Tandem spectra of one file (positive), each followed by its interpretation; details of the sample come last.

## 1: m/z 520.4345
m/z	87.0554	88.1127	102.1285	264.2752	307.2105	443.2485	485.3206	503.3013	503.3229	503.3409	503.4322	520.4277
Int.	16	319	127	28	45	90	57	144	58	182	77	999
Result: By mass alone: 102.1285 C6H16N+, 88.1127 C5H14N+. No confident formula. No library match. RT = 301 s

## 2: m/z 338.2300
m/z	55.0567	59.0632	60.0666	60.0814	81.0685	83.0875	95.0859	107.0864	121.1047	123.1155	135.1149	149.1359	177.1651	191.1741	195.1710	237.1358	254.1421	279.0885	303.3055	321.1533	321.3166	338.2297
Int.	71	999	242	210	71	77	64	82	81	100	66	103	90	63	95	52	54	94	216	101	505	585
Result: By mass alone: 107.0864 C8H11+, 95.0859 C7H11+, 60.0814 C3H10N+. No confident formula. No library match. RT = 303 s

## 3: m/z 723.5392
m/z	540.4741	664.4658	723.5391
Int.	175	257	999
assignment	-	C36H68NNaO6P+ loss of C3H9N	C39H77N2NaO6P+ precursor
Result: A weak lead: SM 34:2;O2, C39H77N2O6P, [M+Na]+. Estimated probability 0.55. RT = 314 s

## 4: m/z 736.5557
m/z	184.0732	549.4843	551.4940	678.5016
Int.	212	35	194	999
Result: Tentative composition C44H71N7NaO+. This scan alone may not settle the call. RT = 316 s

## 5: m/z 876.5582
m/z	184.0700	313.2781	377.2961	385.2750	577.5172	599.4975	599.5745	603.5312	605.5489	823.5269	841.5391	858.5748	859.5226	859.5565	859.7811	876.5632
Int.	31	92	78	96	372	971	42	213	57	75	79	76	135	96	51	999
assignment	-	-	-	C25H37O3+	C37H69O4+	-	C41H75O2+	C39H71O4+	C39H73O4+	-	-	-	-	-	-	C45H83NO13P+ precursor
Result: C45H83NO13P+; most likely C45H79O13P as [M+NH4]+. No structure assigned. Likely class: Glycerophospholipids. Estimated probability 0.88. RT = 323 s

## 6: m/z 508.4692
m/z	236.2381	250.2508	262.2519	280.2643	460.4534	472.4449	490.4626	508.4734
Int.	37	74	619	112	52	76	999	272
assignment	-	-	C18H32N+	C18H34NO+	C31H58NO+ loss of CH4O2	-	C32H60NO2+ loss of H2O	C32H62NO3+ precursor
Result: A weak lead: Cer 32:2;O2, C32H61NO3, [M+H]+. Estimated probability 0.67. RT = 338 s

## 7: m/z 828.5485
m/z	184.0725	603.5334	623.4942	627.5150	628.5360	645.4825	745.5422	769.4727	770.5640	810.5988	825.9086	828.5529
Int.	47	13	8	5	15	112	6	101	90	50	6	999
assignment	-	-	-	-	-	-	-	C43H71NaO8P+ loss of C3H9N	-	-	-	C46H80NNaO8P+ precursor
Result: C46H80NNaO8P+; most likely C46H80NO8P as [M+Na]+. No structure assigned. Likely class: Glycerophospholipids. Estimated probability 0.89. RT = 358 s

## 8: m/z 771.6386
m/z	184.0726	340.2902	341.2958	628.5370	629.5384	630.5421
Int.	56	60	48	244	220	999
assignment	C5H15NO4P+	-	-	-	-	-
Result: A weak lead: SM 39:2;O2, C44H87N2O6P, [M+H]+. Estimated probability 0.64. RT = 413 s

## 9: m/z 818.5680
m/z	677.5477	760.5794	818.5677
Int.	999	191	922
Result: The ion is C47H81NO8P+. RT = 414 s

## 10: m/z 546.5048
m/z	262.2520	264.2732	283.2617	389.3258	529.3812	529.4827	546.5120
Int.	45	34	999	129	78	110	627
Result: Formula candidates: C32H68NO5+ 0.21. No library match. RT = 430 s

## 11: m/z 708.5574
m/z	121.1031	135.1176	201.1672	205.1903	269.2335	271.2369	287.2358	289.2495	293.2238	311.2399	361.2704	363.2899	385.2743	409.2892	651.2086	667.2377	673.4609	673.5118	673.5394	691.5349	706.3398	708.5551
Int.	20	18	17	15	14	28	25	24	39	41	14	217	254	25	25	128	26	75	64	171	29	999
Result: Tentative composition C45H74NO5+. This scan alone may not settle the call. RT = 449 s

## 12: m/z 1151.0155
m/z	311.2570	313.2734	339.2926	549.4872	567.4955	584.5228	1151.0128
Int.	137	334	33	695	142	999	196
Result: The ion is C70H136NO10+. This ion alone may not settle the call. Some main peaks are unassigned, so the spectrum may be mixed. RT = 450 s

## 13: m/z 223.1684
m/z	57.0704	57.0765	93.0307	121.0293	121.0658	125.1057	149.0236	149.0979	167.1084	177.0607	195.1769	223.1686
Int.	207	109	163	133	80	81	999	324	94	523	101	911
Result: Tentative composition C14H23O2+. The call may need more than this one scan. Some main peaks are unassigned, so the spectrum may be mixed. RT = 455 s

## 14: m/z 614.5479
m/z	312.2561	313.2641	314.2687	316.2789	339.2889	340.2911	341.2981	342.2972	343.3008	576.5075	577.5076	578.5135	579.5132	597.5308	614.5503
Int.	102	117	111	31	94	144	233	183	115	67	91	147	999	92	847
assignment	-	-	C18H36NO3+	-	C21H39O3+	-	-	-	-	-	-	-	-	-	C38H73NNaO3+ precursor
Result: A weak lead: Cer 38:2;O2, C38H73NO3, [M+Na]+. This ion alone may not settle the call. Estimated probability 0.55. RT = 456 s

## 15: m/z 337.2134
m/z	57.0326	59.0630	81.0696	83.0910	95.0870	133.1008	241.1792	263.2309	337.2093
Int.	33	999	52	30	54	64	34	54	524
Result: By mass alone: 133.1008 C10H13+, 81.0696 C6H9+. No confident formula. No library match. RT = 468 s

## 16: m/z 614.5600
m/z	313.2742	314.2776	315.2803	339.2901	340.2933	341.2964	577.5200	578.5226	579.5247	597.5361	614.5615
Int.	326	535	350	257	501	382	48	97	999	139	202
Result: Tentative composition C37H74NO5+. What was isolated is the M+2 isotope of that ion. RT = 476 s

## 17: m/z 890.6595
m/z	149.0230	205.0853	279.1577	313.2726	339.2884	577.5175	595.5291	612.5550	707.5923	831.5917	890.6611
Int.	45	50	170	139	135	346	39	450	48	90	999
assignment	C8H5O3+	C12H13O3+	-	C19H37O3+	-	-	-	C37H74NO5+	-	-	C50H94NNaO8P+ precursor
Result: C50H94NNaO8P+; most likely C50H94NO8P as [M+Na]+. No structure assigned. Estimated probability 0.90. RT = 478 s

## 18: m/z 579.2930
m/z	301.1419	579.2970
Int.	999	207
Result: Tentative composition C32H44NaO8+. This scan alone may not settle the call. Estimated probability 0.80. RT = 491 s

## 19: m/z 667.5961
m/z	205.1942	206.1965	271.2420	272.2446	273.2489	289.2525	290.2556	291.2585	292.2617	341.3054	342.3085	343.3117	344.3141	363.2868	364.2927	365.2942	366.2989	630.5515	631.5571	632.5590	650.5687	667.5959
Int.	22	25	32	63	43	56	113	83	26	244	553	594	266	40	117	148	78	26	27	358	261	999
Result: Losses from the precursor: NH3 to 650.5687, H2O + NH3 to 632.5590. No confident formula. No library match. RT = 502 s

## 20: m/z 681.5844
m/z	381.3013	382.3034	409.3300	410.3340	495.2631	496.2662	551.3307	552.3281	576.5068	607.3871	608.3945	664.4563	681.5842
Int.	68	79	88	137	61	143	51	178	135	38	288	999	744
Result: Tentative composition C41H78NO6+. What was isolated is the M+1 isotope of that ion. RT = 512 s

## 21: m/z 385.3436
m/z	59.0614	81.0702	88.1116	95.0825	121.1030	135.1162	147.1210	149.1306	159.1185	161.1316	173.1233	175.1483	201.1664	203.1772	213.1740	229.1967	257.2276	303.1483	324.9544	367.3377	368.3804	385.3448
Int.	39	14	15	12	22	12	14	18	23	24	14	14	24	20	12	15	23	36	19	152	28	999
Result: Tentative composition C27H45O+. May be an in-source fragment. RT = 530 s

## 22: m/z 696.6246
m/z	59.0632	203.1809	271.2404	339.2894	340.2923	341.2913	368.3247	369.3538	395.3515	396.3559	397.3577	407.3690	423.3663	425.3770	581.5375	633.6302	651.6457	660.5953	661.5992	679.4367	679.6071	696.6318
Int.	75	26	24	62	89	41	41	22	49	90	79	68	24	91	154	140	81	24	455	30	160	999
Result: The ion is C46H82NO3+. This scan alone may not settle the call. RT = 531 s

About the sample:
Method: positive mode QTOF
Run type: pooled QC
Title: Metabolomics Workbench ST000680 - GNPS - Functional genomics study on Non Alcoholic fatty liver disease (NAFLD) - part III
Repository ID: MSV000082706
